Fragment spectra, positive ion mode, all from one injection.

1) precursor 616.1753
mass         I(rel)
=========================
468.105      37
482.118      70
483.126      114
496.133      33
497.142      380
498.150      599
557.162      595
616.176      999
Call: Candidate ion formulas, none certain: C28H30N3O13+ (score 0.08, explains 84%). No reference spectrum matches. Retention time: 212 s. Energy setting: 50.

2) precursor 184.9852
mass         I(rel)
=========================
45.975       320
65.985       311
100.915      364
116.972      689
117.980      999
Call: Likely inorganic or metal-containing ion. Retention time: 208 s. Energy setting: 50.

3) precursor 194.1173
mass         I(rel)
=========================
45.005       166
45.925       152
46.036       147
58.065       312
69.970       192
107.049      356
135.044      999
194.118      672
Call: Precursor loses C3H9N to 135.044. Fragments with one fitting formula: 107.049 C7H7O+, 58.065 C3H8N+. Formula: undetermined. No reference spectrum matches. Retention time: 208 s. Energy setting: 50.

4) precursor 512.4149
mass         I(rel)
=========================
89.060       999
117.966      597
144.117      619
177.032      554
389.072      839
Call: Ion formula probably C26H58NO8+. Much of the strong signal is not assigned to this ion. Retention time: 207 s. Energy setting: 50.

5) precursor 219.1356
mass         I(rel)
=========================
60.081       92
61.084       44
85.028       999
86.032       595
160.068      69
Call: Fragments with one fitting formula: 85.028 C4H5O2+, 60.081 C3H10N+. Possible markers: 85.028 (the acylcarnitine marker). Formula: undetermined. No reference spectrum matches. The spectrum may be mixed. Retention time: 206 s. Energy setting: 50.

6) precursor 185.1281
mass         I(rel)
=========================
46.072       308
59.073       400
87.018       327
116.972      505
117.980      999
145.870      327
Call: Ion formula probably C9H17N2O2+. Much of the strong signal is not assigned to this ion. The spectrum may be mixed. Retention time: 205 s. Energy setting: 50.

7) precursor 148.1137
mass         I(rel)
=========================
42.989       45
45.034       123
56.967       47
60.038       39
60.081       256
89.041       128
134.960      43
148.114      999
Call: Precursor loses C3H9N to 89.041. Fragments with one fitting formula: 60.081 C3H10N+. Formula: undetermined. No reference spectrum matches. Retention time: 207 s. Energy setting: 50.

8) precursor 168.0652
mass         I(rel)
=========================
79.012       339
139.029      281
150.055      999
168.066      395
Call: Likely formula C8H9NO3 ([M+H]+, ion C8H10NO3+). Retention time: 204 s. Energy setting: 50.
Possible structures for C8H9NO3 [M+H]+ (probability): 5-oxo-3,6,7,8-tetrahydropyrrolizine-2-carboxylic acid, O=C(O)C1=CC2CCC(=O)N2C1 (0.13); Pyridoxal, Cc1ncc(CO)c(C=O)c1O (0.05); 4,5,6,7-tetrahydrofuro[3,2-b]pyridine-3-carboxylic acid, O=C(O)c1coc2c1NCCC2 (0.03); not listed (0.79)
Annotated peaks: 150.055 C8H8NO2+ (H2O lost); 168.066 C8H10NO3+ (precursor)

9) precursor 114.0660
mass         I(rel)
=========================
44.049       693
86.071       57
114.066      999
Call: [M+H]+ of C4H7N3O; probably Creatinine, CN1CC(=O)NC1=N or a near isomer. Retention time: 204 s. Energy setting: 50.
Possible structures for C4H7N3O [M+H]+ (probability): Creatinine, CN1CC(=O)NC1=N (0.49); not listed (0.51)
Annotated peaks: 44.049 C2H6N+ (C2H2N2O lost); 86.071 C3H8N3+ (CO lost); 114.066 C4H8N3O+ (precursor)

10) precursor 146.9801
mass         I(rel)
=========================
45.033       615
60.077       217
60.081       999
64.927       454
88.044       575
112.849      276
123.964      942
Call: Likely inorganic or metal-containing ion. A better scan would help confirm this. The spectrum may be mixed. Retention time: 210 s. Energy setting: 50.

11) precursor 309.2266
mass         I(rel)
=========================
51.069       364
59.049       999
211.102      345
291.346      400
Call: Ion formula probably C15H33O6+. Much of the strong signal is not assigned to this ion. Retention time: 207 s. Energy setting: 50.

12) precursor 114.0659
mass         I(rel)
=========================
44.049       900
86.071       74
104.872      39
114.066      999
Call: Likely formula C4H7N3O ([M+H]+, ion C4H8N3O+). Retention time: 209 s. Energy setting: 50.
Possible structures for C4H7N3O [M+H]+ (probability): Creatinine, CN1CC(=O)NC1=N (0.37); not listed (0.63)
Annotated peaks: 44.049 C2H6N+ (C2H2N2O lost); 86.071 C3H8N3+ (CO lost); 114.066 C4H8N3O+ (precursor)

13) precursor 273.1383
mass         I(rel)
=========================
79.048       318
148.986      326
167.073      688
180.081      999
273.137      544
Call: Ion formula probably C19H17N2+. Retention time: 209 s. Energy setting: 50.
Possible structures for C19H16N2 [M+H]+ (probability): N,N'-diphenylbenzenecarboximidamide, c1ccc(N=C(Nc2ccccc2)c2ccccc2)cc1 (0.28); not listed (0.72)
Annotated peaks: 167.073 C12H9N+•; 180.081 C13H10N+ (C6H7N lost); 273.137 C19H17N2+ (precursor)

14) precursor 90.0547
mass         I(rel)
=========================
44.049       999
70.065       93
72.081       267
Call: Likely formula C3H7NO2 ([M+H]+, ion C3H8NO2+). Retention time: 208 s. Energy setting: 50.
Possible structures for C3H7NO2 [M+H]+ (probability): beta-Alanine, NCCC(=O)O (0.30); Alanine, CC(N)C(=O)O (0.05); Sarcosine, CNCC(=O)O (0.03); not listed (0.62)
Annotated peaks: 44.049 C2H6N+ (CH2O2 lost)

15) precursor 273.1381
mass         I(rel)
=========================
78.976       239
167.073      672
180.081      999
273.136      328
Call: Ion formula probably C19H17N2+. Retention time: 204 s. Energy setting: 50.
Possible structures for C19H16N2 [M+H]+ (probability): N,N'-diphenylbenzenecarboximidamide, c1ccc(N=C(Nc2ccccc2)c2ccccc2)cc1 (0.16); not listed (0.84)
Annotated peaks: 167.073 C12H9N+•; 180.081 C13H10N+ (C6H7N lost); 273.136 C19H17N2+ (precursor)

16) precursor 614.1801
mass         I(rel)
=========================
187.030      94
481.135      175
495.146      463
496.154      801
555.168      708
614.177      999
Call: Formula: undetermined. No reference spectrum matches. Retention time: 205 s. Energy setting: 50.

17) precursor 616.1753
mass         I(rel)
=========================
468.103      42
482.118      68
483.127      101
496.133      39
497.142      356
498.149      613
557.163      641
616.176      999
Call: Candidate ion formulas, none certain: C24H36NNaO14P+ (score 0.28, explains 97%). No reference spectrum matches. Retention time: 207 s. Energy setting: 50.

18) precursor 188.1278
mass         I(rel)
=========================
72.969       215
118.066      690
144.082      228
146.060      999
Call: Ion formula probably C9H18NO3+. A better scan would help confirm this. Much of the strong signal is not assigned to this ion. Retention time: 207 s. Energy setting: 50.

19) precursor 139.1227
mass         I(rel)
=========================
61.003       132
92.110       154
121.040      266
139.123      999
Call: Ion formula probably C8H15N2+. The spectrum may be mixed. Retention time: 207 s. Energy setting: 50.

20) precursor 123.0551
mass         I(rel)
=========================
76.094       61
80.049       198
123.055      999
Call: Likely formula C6H6N2O ([M+H]+, ion C6H7N2O+). A better scan would help confirm this. Retention time: 206 s. Energy setting: 50.
Possible structures for C6H6N2O [M+H]+ (probability): Nicotinamide, NC(=O)c1cccnc1 (0.39); Isonicotinamide, NC(=O)c1ccncc1 (0.11); 4H-pyrrolo[1,2-e][1,2,5]oxadiazine, C1=NOc2cccn2C1 (0.05); not listed (0.45)
Annotated peaks: 80.049 C5H6N+ (HNCO lost); 123.055 C6H7N2O+ (precursor)

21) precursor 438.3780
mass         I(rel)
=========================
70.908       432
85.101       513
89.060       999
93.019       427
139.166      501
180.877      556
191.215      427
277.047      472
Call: Ion formula probably C23H52NO6+. A better scan would help confirm this. Much of the strong signal is not assigned to this ion. Retention time: 211 s. Energy setting: 50.

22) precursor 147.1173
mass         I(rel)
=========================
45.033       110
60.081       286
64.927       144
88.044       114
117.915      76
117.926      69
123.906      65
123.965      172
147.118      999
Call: Precursor loses C3H9N to 88.044. Formula: undetermined. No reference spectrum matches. Retention time: 209 s. Energy setting: 50.

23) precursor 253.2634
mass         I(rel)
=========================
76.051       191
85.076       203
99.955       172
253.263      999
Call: Ion formula probably C16H33N2+. Retention time: 211 s. Energy setting: 50.

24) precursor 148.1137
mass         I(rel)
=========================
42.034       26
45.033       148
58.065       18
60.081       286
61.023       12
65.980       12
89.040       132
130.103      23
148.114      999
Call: Precursor loses C3H9N to 89.040. Fragments with one fitting formula: 60.081 C3H10N+, 58.065 C3H8N+, 42.034 C2H4N+. Formula: undetermined. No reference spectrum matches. Retention time: 211 s. Energy setting: 50.

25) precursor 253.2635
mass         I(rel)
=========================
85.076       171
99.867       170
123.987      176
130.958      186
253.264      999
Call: Ion formula probably C16H33N2+. A better scan would help confirm this. Retention time: 207 s. Energy setting: 50.

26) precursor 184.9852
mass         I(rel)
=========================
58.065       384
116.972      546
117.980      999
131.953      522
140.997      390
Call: Likely inorganic or metal-containing ion. Retention time: 204 s. Energy setting: 50.

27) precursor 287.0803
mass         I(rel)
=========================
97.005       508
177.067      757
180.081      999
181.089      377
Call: Ion formula probably C9H21O6P2+. A better scan would help confirm this. Much of the strong signal is not assigned to this ion. Retention time: 211 s. Energy setting: 50.

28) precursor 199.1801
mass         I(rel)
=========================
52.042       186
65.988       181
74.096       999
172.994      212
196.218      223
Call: Ion formula probably C11H23N2O+. Retention time: 211 s. Energy setting: 50.
Annotated peaks: 74.096 C4H12N+

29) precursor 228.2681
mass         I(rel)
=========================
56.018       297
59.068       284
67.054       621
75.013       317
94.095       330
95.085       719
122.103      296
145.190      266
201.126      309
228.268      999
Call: Ion formula probably C15H34N+. The spectrum may be mixed. Retention time: 210 s. Energy setting: 50.

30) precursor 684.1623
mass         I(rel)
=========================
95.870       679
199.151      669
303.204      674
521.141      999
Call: Likely siloxane background ion. A better scan would help confirm this. Retention time: 204 s. Energy setting: 50.

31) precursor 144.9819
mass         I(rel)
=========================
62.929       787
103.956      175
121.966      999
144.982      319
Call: Likely inorganic or metal-containing ion. A better scan would help confirm this. Retention time: 207 s. Energy setting: 50.

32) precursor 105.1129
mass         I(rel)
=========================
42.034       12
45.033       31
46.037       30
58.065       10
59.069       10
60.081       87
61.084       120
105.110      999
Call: Fragments with one fitting formula: 60.081 C3H10N+, 58.065 C3H8N+. Formula: undetermined. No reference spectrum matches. Retention time: 211 s. Energy setting: 50.

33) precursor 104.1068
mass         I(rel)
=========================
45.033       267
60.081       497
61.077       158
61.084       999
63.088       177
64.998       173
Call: Likely Choline, C[N+](C)(C)CCO (C5H14NO, [M]+). Much of the strong signal is not assigned to this ion. Retention time: 206 s. Energy setting: 50.

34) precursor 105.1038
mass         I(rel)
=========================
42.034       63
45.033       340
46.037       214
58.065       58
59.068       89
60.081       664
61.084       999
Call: Fragments with one fitting formula: 60.081 C3H10N+, 58.065 C3H8N+, 45.033 C2H5O+. Formula: undetermined. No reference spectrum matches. The spectrum may be mixed. Retention time: 210 s. Energy setting: 50.

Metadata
Organism: Homo sapiens (uninfected)
MS platform: Thermo Orbitrap Exploris 240
Time: 12 h
Health: uninfected
Material: red blood cells
Dose: 41 µM
This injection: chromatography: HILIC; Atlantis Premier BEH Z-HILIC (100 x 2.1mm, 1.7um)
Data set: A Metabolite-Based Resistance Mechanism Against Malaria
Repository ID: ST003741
